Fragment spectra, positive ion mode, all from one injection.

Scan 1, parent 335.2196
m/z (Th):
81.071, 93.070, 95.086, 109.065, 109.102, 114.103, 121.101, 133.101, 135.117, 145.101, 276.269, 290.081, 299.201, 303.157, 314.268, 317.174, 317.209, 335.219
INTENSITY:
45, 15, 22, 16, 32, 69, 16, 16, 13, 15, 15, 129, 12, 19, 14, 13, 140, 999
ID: Ion formula probably C18H32NaO4+. Estimated probability 0.57. Observed at 447 s.
Assigned peaks: m/z 81.071 C6H9+; m/z 93.070 C7H9+; m/z 95.086 C7H11+; m/z 109.065 C7H9O+; m/z 109.102 C8H13+; m/z 121.101 C9H13+; m/z 133.101 C10H13+; m/z 135.117 C10H15+; m/z 145.101 C11H13+; m/z 317.209 C18H30NaO3+ (H2O lost); m/z 335.219 C18H32NaO4+ (precursor)

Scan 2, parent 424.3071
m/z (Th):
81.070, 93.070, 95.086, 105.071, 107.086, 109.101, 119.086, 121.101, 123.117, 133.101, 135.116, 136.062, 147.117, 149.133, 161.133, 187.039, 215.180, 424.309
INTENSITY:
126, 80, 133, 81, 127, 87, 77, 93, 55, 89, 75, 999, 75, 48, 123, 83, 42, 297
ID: Likely formula C25H37N5O ([M+H]+, ion C25H38N5O+). Estimated probability 0.75. Observed at 448 s.
Assigned peaks: m/z 81.070 C6H9+; m/z 93.070 C7H9+; m/z 95.086 C7H11+; m/z 105.071 C8H9+; m/z 107.086 C8H11+; m/z 109.101 C8H13+; m/z 119.086 C9H11+; m/z 121.101 C9H13+; m/z 123.117 C9H15+; m/z 133.101 C10H13+; m/z 135.116 C10H15+; m/z 136.062 C5H6N5+; m/z 147.117 C11H15+; m/z 149.133 C11H17+; m/z 161.133 C12H17+; m/z 215.180 C16H23+; m/z 424.309 C25H38N5O+ (precursor)

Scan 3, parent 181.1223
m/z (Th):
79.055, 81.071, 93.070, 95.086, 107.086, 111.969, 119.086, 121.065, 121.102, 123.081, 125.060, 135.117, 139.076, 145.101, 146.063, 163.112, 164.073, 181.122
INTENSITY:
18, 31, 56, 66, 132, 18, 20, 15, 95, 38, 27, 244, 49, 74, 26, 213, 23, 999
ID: [M+H]+ of C11H16O2, probably Dihydroactinidiolide, CC1(C)CCCC2(C)OC(=O)C=C12. Estimated probability 0.83. Observed at 448 s.
Candidates for C11H16O2 [M+H]+, with the chance of each: Dihydroactinidiolide, CC1(C)CCCC2(C)OC(=O)C=C12: 0.83; none of these: 0.17
Assigned peaks: m/z 79.055 C6H7+; m/z 81.071 C6H9+; m/z 93.070 C7H9+ (C4H8O2 lost); m/z 95.086 C7H11+ (C4H6O2 lost); m/z 107.086 C8H11+ (C3H6O2 lost); m/z 119.086 C9H11+ (C2H6O2 lost); m/z 121.065 C8H9O+ (C3H8O lost); m/z 121.102 C9H13+ (C2H4O2 lost); m/z 123.081 C8H11O+ (C3H6O lost); m/z 125.060 C7H9O2+ (C4H8 lost); m/z 135.117 C10H15+ (CH2O2 lost); m/z 139.076 C8H11O2+ (C3H6 lost); m/z 145.101 C11H13+ (2 H2O lost); m/z 163.112 C11H15O+ (H2O lost); m/z 181.122 C11H17O2+ (precursor)

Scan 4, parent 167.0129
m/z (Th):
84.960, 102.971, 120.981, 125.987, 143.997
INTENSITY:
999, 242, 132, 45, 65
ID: Likely inorganic or metal-containing ion. Estimated probability 0.80. Observed at 449 s.

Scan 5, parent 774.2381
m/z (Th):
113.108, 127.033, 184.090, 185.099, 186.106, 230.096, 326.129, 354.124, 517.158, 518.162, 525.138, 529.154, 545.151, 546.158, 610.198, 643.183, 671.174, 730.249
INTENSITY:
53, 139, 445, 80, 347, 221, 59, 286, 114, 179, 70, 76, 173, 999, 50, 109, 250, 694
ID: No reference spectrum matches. Formula: undetermined. Losses from the precursor: CO2 to 730.249. Low-mass fragments fit 113.108 C6H13N2+. Observed at 452 s.

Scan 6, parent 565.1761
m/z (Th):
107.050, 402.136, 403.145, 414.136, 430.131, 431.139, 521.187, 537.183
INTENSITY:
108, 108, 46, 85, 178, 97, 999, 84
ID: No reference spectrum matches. Formula: undetermined. Losses from the precursor: CO2 to 521.187. Low-mass fragments fit 107.050 C7H7O+. Observed at 453 s.

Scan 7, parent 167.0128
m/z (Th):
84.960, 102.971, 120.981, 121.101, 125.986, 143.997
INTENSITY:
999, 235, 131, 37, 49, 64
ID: Likely inorganic or metal-containing ion. Estimated probability 0.80. Observed at 455 s.

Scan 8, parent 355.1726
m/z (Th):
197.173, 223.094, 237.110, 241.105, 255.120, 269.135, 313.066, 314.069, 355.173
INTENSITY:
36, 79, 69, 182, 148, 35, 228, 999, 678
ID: Likely formula C16H28O7 ([M+Na]+, ion C16H28NaO7+). Much of the strong signal is not assigned to this ion. Observed at 461 s.

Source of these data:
Source given for the study: environmental samples
Acquired on: Q Exactive
Preparation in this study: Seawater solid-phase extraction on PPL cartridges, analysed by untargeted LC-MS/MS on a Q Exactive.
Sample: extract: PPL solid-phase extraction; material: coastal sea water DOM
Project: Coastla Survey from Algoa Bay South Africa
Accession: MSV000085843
